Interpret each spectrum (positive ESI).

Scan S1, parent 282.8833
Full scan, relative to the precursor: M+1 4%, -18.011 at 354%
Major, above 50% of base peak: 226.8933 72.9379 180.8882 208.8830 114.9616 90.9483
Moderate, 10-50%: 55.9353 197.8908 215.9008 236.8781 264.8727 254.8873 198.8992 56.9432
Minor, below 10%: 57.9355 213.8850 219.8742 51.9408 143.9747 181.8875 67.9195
Likely inorganic or metal-containing ion. (p = 0.80). Observed at 131 s. Energy setting: 60.

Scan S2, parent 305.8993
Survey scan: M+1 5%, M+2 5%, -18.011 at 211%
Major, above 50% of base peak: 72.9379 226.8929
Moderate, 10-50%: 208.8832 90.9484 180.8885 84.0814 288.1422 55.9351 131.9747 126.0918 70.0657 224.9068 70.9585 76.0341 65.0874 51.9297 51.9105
Likely inorganic or metal-containing ion. (p = 0.80). Observed at 131 s. Energy setting: 60.

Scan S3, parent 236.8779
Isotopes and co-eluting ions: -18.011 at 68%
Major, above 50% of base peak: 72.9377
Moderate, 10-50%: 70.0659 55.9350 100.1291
Likely inorganic or metal-containing ion. (p = 0.65). Observed at 133 s. Energy setting: 60.

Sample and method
Source: Rattus norvegicus
MS platform: Thermo Q Exactive Orbitrap
Preparation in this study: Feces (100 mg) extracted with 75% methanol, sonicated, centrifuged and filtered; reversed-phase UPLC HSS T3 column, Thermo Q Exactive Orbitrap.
Material: feces
Dose: 0.315 g/kg body weight
Health: CCl4-induced liver fibrosis
Treatment: Rhododendron molle extract
Time: 2 weeks
Dataset: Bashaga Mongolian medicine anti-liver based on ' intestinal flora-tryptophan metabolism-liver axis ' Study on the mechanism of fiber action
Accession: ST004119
